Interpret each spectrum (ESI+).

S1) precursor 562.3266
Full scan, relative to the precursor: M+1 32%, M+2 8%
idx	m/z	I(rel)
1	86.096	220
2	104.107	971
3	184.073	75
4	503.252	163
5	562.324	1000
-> Tentatively the lipid LPC 18:0 (C26H54NO7P, [M+K]+). Estimated probability 0.56. Retention 6.4 min. Energy setting: 32.
Peaks: 86.096: C5H12N+ | 104.107: C5H14NO+ | 503.252: C23H45KO7P+ (loss of C3H9N) | 562.324: C26H54KNO7P+ precursor

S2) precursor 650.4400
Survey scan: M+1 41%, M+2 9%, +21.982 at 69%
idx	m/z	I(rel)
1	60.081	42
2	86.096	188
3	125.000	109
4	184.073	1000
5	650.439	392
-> Likely the lipid PC 25:1;O (C33H65NO9P, [M]+). Estimated probability 0.70. Retention 6.0 min. Energy setting: 32.
Peaks: 60.081: C3H10N+ | 86.096: C5H12N+ | 125.000: C2H6O4P+ | 184.073: C5H15NO4P+ | 650.439: C33H65NO9P+ precursor

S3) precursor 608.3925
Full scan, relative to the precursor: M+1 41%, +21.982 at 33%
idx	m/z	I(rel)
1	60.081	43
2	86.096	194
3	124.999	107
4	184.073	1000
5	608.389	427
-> Tentatively the lipid PC 22:1;O (C30H58NO9P, [M+H]+). Estimated probability 0.67. Retention 6.2 min. Energy setting: 32.
Peaks: 60.081: C3H10N+ | 86.096: C5H12N+ | 124.999: C2H6O4P+ | 184.073: C5H15NO4P+ | 608.389: C30H59NO9P+ precursor

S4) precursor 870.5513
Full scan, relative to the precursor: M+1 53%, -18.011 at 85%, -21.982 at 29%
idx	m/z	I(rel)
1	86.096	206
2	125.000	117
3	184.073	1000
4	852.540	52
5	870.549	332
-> Tentative composition C46H81NO12P+. Class: Glycerophospholipids. Estimated probability 0.76. Retention 6.3 min. Energy setting: 32.
Peaks: 86.096: C5H12N+ | 125.000: C2H6O4P+ | 184.073: C5H15NO4P+ | 852.540: C46H79NO11P+ (loss of H2O) | 870.549: C46H81NO12P+ precursor
Possible structures (probability): CCCCCC(O)C=CC1C(=O)CC(O)C1CCCCCCC(=O)OC(COC(=O)CCCCCCCCc1oc(CCC)c(C)c1C)COP(=O)(O)OCC[N+](C)(C)C as [M+H]+: 15% | CCCCCC(O)C=CC1C(=O)CC(O)C1CCCCCCC(=O)OCC(COP(=O)(O)OCC[N+](C)(C)C)OC(=O)CCCCCCCCc1oc(CCC)c(C)c1C as [M+H]+: 8% | CCC=CCC(C=CC1C2CC(OO2)C1CC=CCCCC(=O)OC(COC(=O)CCCCCCCC=CCCCCCCCC)COP(=O)([O-])OCC[N+](C)(C)C)OO as [M+H]+: 3% | other: 74%

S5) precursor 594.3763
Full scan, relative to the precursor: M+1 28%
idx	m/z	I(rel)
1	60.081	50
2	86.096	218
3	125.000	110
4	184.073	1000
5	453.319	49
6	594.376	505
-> Likely the lipid PC 21:1;O (C29H57NO9P, [M]+). Estimated probability 0.84. Retention 5.8 min. Energy setting: 32.
Peaks: 60.081: C3H10N+ | 86.096: C5H12N+ | 125.000: C2H6O4P+ | 184.073: C5H15NO4P+ | 453.319: C26H45O6+ (loss of C3H12NO3P) | 594.376: C29H57NO9P+ precursor

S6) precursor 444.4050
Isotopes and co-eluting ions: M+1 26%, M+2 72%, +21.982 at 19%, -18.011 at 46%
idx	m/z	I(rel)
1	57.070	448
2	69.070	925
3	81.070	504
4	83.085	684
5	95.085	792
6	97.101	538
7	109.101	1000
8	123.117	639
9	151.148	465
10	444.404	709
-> Likely formula C26H50O4 ([M+NH4]+, ion C26H54NO4+). Estimated probability 0.80. Retention 6.2 min. Energy setting: 32.
Peaks: 57.070: C4H9+ | 69.070: C5H9+ | 81.070: C6H9+ | 83.085: C6H11+ | 95.085: C7H11+ | 97.101: C7H13+ | 109.101: C8H13+ | 151.148: C11H19+ | 444.404: C26H54NO4+ precursor

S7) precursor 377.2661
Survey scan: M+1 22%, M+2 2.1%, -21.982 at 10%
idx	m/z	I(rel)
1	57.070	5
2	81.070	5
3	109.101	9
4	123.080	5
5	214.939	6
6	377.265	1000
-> Tentative composition C21H38NaO4+. Estimated probability 0.51. Retention 6.1 min. Energy setting: 32.
Peaks: 57.070: C4H9+ | 81.070: C6H9+ | 109.101: C8H13+ | 377.265: C21H38NaO4+ precursor

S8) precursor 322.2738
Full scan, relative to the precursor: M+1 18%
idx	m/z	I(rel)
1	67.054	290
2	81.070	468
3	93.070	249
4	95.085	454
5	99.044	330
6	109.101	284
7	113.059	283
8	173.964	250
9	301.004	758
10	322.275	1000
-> Tentative composition C20H36NO2+. Estimated probability 0.74. Retention 6.3 min. Energy setting: 32.
Peaks: 67.054: C5H7+ | 81.070: C6H9+ | 93.070: C7H9+ | 95.085: C7H11+ | 99.044: C5H7O2+ | 109.101: C8H13+ | 113.059: C6H9O2+ | 322.275: C20H36NO2+ precursor

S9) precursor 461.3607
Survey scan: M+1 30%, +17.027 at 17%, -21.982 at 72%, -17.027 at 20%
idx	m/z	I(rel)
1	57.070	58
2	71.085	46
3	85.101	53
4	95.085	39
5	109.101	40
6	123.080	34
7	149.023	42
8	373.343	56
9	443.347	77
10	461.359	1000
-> Likely formula C27H50O4 ([M+Na]+, ion C27H50NaO4+). Estimated probability 0.73. Retention 6.0 min. Energy setting: 32.
Peaks: 57.070: C4H9+ | 71.085: C5H11+ | 85.101: C6H13+ | 95.085: C7H11+ | 109.101: C8H13+ | 443.347: C27H48NaO3+ (loss of H2O) | 461.359: C27H50NaO4+ precursor

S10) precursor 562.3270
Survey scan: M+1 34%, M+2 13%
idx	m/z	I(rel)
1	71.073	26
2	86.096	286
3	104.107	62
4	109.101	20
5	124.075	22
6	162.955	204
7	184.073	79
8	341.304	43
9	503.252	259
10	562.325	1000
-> Likely the lipid LPC 18:0 (C26H54NO7P, [M+K]+). Estimated probability 0.76. Retention 6.1 min. Energy setting: 32.
Peaks: 86.096: C5H12N+ | 104.107: C5H14NO+ | 109.101: C8H13+ | 124.075: C7H10NO+ | 162.955: C2H5KO4P+ | 341.304: C21H41O3+ | 503.252: C23H45KO7P+ (loss of C3H9N) | 562.325: C26H54KNO7P+ precursor

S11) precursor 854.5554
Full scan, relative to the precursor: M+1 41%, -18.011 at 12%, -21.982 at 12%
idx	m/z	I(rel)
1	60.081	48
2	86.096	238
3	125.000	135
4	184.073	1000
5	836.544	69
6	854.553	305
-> Tentatively the lipid PC 38:6;O3 (C46H80NO11P, [M+H]+). Estimated probability 0.64. Retention 6.4 min. Energy setting: 32.
Peaks: 60.081: C3H10N+ | 86.096: C5H12N+ | 125.000: C2H6O4P+ | 184.073: C5H15NO4P+ | 836.544: C46H79NO10P+ (loss of H2O) | 854.553: C46H81NO11P+ precursor

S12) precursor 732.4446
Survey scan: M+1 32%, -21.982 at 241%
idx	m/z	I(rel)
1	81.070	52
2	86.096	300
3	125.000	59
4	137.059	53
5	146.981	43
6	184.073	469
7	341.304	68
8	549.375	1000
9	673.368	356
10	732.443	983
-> Neutral losses: C3H9N to 673.368. Small ions: 86.096 C5H12N+, 81.070 C6H9+. Ranked ion formulas (unconfirmed): C42H63NNaO8+ (score 0.09, explains 96%). Retention 6.3 min. Energy setting: 32.

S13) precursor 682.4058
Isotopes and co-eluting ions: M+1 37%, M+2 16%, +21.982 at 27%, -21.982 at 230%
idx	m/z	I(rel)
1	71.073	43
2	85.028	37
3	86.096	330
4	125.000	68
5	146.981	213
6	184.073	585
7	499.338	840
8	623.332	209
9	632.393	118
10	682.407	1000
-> Likely formula C34H62NO9P ([M+Na]+, ion C34H62NNaO9P+). Estimated probability 0.89. Retention 5.7 min. Energy setting: 32.
Peaks: 85.028: C4H5O2+ | 86.096: C5H12N+ | 146.981: C2H5NaO4P+ | 623.332: C31H53NaO9P+ (loss of C3H9N) | 682.407: C34H62NNaO9P+ precursor

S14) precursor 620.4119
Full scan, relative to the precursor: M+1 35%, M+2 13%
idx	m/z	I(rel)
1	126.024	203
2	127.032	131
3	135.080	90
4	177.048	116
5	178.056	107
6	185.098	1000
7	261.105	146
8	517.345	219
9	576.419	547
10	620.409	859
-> Neutral losses: CO2 to 576.419. Retention 6.0 min. Energy setting: 32.

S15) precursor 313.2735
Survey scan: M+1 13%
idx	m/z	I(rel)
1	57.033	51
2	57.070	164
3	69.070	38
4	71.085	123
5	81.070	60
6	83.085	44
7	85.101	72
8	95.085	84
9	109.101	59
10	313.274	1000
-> Likely the lipid MG 16:0 (C19H38O4, [M+H-H2O]+). Estimated probability 0.90. Retention 6.4 min. Energy setting: 32.
Peaks: 57.033: C3H5O+ | 57.070: C4H9+ | 69.070: C5H9+ | 71.085: C5H11+ | 81.070: C6H9+ | 83.085: C6H11+ | 85.101: C6H13+ | 95.085: C7H11+ | 109.101: C8H13+ | 313.274: C19H37O3+ precursor

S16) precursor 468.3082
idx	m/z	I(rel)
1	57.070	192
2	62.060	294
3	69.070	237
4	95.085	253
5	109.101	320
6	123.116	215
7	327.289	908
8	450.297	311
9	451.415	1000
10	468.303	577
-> Neutral losses: H2O to 450.297, C2H8NO4P to 327.289. Small ions: 109.101 C8H13+, 95.085 C7H11+, 69.070 C5H9+, 62.060 C2H8NO+, 57.070 C4H9+. The spectrum may be mixed. Retention 6.1 min. Energy setting: 32.

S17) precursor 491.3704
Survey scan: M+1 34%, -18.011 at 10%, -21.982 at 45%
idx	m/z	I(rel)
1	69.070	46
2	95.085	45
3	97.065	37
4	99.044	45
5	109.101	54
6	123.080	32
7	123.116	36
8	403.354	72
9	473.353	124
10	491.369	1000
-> Likely formula C28H52O5 ([M+Na]+, ion C28H52NaO5+). This ion alone may not settle the call. Estimated probability 0.80. Retention 6.0 min. Energy setting: 32.
Peaks: 69.070: C5H9+ | 95.085: C7H11+ | 97.065: C6H9O+ | 99.044: C5H7O2+ | 109.101: C8H13+ | 491.369: C28H52NaO5+ precursor

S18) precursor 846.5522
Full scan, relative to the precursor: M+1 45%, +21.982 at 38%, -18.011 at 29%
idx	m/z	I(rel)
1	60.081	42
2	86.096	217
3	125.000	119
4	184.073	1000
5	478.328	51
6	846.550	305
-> Tentatively the lipid PC 36:4;O4 (C44H80NO12P, [M+H]+). Estimated probability 0.51. Retention 6.2 min. Energy setting: 32.
Peaks: 60.081: C3H10N+ | 86.096: C5H12N+ | 125.000: C2H6O4P+ | 184.073: C5H15NO4P+ | 478.328: C24H49NO6P+ | 846.550: C44H81NO12P+ precursor

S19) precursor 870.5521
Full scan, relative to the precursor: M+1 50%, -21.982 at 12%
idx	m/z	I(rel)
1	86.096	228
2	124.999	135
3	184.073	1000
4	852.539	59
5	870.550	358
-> Tentative composition C46H81NO12P+. Class: Glycerophospholipids. Estimated probability 0.76. Retention 6.0 min. Energy setting: 32.
Peaks: 86.096: C5H12N+ | 124.999: C2H6O4P+ | 184.073: C5H15NO4P+ | 852.539: C46H79NO11P+ (loss of H2O) | 870.550: C46H81NO12P+ precursor
Possible structures (probability): CCCCCC(O)C=CC1C(=O)CC(O)C1CCCCCCC(=O)OC(COC(=O)CCCCCCCCc1oc(CCC)c(C)c1C)COP(=O)(O)OCC[N+](C)(C)C as [M+H]+: 15% | CCCCCC(O)C=CC1C(=O)CC(O)C1CCCCCCC(=O)OCC(COP(=O)(O)OCC[N+](C)(C)C)OC(=O)CCCCCCCCc1oc(CCC)c(C)c1C as [M+H]+: 8% | CCC=CCC(C=CC1C2CC(OO2)C1CC=CCCCC(=O)OC(COC(=O)CCCCCCCC=CCCCCCCCC)COP(=O)([O-])OCC[N+](C)(C)C)OO as [M+H]+: 3% | other: 74%

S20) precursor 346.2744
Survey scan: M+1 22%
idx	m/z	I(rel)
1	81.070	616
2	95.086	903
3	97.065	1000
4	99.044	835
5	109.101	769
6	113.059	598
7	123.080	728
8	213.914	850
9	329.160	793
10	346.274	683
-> Ion formula C22H36NO2+; adduct and structure open. This scan alone may not settle the call. Estimated probability 0.95. Retention 6.2 min. Energy setting: 32.
Peaks: 81.070: C6H9+ | 95.086: C7H11+ | 97.065: C6H9O+ | 99.044: C5H7O2+ | 109.101: C8H13+ | 113.059: C6H9O2+ | 346.274: C22H36NO2+ precursor

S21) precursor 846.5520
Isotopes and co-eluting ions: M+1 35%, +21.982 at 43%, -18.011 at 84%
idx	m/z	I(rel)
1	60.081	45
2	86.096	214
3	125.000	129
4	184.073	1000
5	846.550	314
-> Tentatively the lipid PC 36:4;O4 (C44H80NO12P, [M+H]+). Estimated probability 0.51. Retention 6.4 min. Energy setting: 32.
Peaks: 60.081: C3H10N+ | 86.096: C5H12N+ | 125.000: C2H6O4P+ | 184.073: C5H15NO4P+ | 846.550: C44H81NO12P+ precursor

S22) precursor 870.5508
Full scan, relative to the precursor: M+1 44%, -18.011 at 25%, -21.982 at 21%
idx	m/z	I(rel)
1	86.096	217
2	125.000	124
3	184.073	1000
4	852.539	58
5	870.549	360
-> Tentative composition C46H81NO12P+. Class: Glycerophospholipids. Estimated probability 0.76. Retention 6.1 min. Energy setting: 32.
Peaks: 86.096: C5H12N+ | 125.000: C2H6O4P+ | 184.073: C5H15NO4P+ | 852.539: C46H79NO11P+ (loss of H2O) | 870.549: C46H81NO12P+ precursor
Possible structures (probability): CCCCCC(O)C=CC1C(=O)CC(O)C1CCCCCCC(=O)OC(COC(=O)CCCCCCCCc1oc(CCC)c(C)c1C)COP(=O)(O)OCC[N+](C)(C)C as [M+H]+: 15% | CCCCCC(O)C=CC1C(=O)CC(O)C1CCCCCCC(=O)OCC(COP(=O)(O)OCC[N+](C)(C)C)OC(=O)CCCCCCCCc1oc(CCC)c(C)c1C as [M+H]+: 8% | CCC=CCC(C=CC1C2CC(OO2)C1CC=CCCCC(=O)OC(COC(=O)CCCCCCCC=CCCCCCCCC)COP(=O)([O-])OCC[N+](C)(C)C)OO as [M+H]+: 3% | other: 74%

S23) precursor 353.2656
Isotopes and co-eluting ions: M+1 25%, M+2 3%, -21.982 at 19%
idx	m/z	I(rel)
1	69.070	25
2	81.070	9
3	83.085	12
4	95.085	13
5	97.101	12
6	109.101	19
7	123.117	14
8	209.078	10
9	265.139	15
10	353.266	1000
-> Tentatively the lipid MG 16:0 (C19H38O4, [M+Na]+). This ion alone may not settle the call. Estimated probability 0.50. Retention 6.3 min. Energy setting: 32.
Peaks: 69.070: C5H9+ | 81.070: C6H9+ | 83.085: C6H11+ | 95.085: C7H11+ | 97.101: C7H13+ | 109.101: C8H13+ | 353.266: C19H38NaO4+ precursor

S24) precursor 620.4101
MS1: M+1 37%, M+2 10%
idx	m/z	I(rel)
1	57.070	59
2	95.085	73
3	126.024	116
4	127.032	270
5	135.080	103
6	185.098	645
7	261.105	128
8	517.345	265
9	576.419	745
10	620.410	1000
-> Neutral losses: CO2 to 576.419. Small ions: 95.085 C7H11+, 57.070 C4H9+. Retention 6.1 min. Energy setting: 32.

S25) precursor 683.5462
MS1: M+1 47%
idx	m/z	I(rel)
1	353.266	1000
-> Ion formula C38H76NaO8+; adduct and structure open. This scan alone may not settle the call. Estimated probability 0.93. Retention 6.3 min. Energy setting: 32.
Peaks: 353.266: C19H38NaO4+

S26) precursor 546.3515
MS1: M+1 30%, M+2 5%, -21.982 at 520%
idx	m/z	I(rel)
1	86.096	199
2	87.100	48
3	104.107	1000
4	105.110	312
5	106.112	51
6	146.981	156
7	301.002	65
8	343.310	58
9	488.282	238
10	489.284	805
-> Likely the lipid LPC 18:0 (C26H54NO7P, [M+Na]+). Estimated probability 0.88. Retention 6.3 min. Energy setting: 32.
Peaks: 86.096: C5H12N+ | 104.107: C5H14NO+ | 146.981: C2H5NaO4P+

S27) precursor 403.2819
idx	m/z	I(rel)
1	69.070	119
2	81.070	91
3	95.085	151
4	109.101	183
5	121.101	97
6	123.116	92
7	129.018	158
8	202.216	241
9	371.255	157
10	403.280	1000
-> Tentative composition C23H40NaO4+. Estimated probability 0.70. The spectrum may be mixed. Retention 6.2 min. Energy setting: 32.
Peaks: 69.070: C5H9+ | 81.070: C6H9+ | 95.085: C7H11+ | 109.101: C8H13+ | 129.018: C5H5O4+ | 371.255: C22H36NaO3+ (loss of CH4O) | 403.280: C23H40NaO4+ precursor

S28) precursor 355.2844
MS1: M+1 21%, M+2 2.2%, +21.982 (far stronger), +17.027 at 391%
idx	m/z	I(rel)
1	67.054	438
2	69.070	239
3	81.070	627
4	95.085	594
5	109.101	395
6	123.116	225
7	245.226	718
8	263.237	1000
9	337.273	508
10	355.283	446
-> Likely formula C21H38O4 ([M+H]+, ion C21H39O4+). Estimated probability 0.97. Retention 5.9 min. Energy setting: 32.
Peaks: 67.054: C5H7+ | 69.070: C5H9+ | 81.070: C6H9+ | 95.085: C7H11+ | 109.101: C8H13+ | 245.226: C18H29+ (loss of C3H10O4) | 263.237: C18H31O+ (loss of C3H8O3) | 337.273: C21H37O3+ (loss of H2O) | 355.283: C21H39O4+ precursor

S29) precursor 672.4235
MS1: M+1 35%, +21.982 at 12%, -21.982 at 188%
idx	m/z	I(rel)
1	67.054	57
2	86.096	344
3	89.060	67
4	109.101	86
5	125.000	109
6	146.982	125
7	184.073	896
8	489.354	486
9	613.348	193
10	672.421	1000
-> Tentative composition C33H64NNaO9P+. Estimated probability 0.63. Retention 6.0 min. Energy setting: 32.
Peaks: 67.054: C5H7+ | 86.096: C5H12N+ | 109.101: C8H13+ | 146.982: C2H5NaO4P+ | 613.348: C30H55NaO9P+ (loss of C3H9N) | 672.421: C33H64NNaO9P+ precursor

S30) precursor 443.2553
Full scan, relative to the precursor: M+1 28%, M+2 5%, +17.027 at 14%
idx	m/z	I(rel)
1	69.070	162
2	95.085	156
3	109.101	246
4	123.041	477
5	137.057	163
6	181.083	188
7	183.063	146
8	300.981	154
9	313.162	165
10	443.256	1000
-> Tentative composition C21H41NaO6P+. This ion alone may not settle the call. Estimated probability 0.90. Retention 5.8 min. Energy setting: 32.
Peaks: 69.070: C5H9+ | 95.085: C7H11+ | 109.101: C8H13+ | 123.041: C5H8NaO2+ | 137.057: C6H10NaO2+ | 181.083: C8H14NaO3+ | 443.256: C21H41NaO6P+ precursor

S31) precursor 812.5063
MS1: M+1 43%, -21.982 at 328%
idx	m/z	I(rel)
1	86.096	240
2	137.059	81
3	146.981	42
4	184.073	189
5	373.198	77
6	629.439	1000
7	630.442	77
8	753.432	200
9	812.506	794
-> Tentative composition C41H76NNaO11P+. Class: Glycerophospholipids. Estimated probability 0.77. Retention 6.3 min. Energy setting: 32.
Peaks: 86.096: C5H12N+ | 137.059: C8H9O2+ | 146.981: C2H5NaO4P+ | 753.432: C38H67NaO11P+ (loss of C3H9N) | 812.506: C41H76NNaO11P+ precursor
Possible structures for C41H77NO11P [M+Na]+ (probability): CCCCCCCCCCCCCCCC(=O)OCC(COP(=O)(O)OCC[N+](C)(C)C)OC(=O)CCCCCCCC(C=CC=O)OC1CCCCO1: 44% | other: 56%

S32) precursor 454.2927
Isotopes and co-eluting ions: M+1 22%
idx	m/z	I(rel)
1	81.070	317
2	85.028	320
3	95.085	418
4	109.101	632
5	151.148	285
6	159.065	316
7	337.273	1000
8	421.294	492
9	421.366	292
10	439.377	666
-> Tentatively the lipid LPE 16:0 (C21H44NO7P, [M+H]+). This scan alone may not settle the call. Estimated probability 0.70. Retention 5.8 min. Energy setting: 32.
Peaks: 81.070: C6H9+ | 85.028: C4H5O2+ | 95.085: C7H11+ | 109.101: C8H13+ | 151.148: C11H19+ | 159.065: C7H11O4+

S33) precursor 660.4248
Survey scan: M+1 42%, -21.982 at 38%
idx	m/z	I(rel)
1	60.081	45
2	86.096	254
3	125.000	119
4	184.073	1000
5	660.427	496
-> Tentatively the lipid PC 26:2;O2 (C34H64NO10P, [M+H-H2O]+). Estimated probability 0.51. Retention 5.7 min. Energy setting: 32.
Peaks: 60.081: C3H10N+ | 86.096: C5H12N+ | 125.000: C2H6O4P+ | 184.073: C5H15NO4P+ | 660.427: C34H63NO9P+ precursor

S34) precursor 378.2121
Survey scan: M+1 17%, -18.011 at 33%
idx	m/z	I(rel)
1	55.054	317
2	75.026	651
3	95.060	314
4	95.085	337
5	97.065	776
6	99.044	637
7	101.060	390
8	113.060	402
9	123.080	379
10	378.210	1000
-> Likely formula C17H28O8 ([M+NH4]+, ion C17H32NO8+). This scan alone may not settle the call. Estimated probability 0.76. Retention 6.2 min. Energy setting: 32.
Peaks: 55.054: C4H7+ | 95.085: C7H11+ | 97.065: C6H9O+ | 99.044: C5H7O2+ | 101.060: C5H9O2+ | 113.060: C6H9O2+ | 378.210: C17H32NO8+ precursor

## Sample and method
Organism: Mus musculus
MS platform: Thermo Q Exactive HF hybrid Orbitrap
Medium: standard chow diet
Material: liver
Title: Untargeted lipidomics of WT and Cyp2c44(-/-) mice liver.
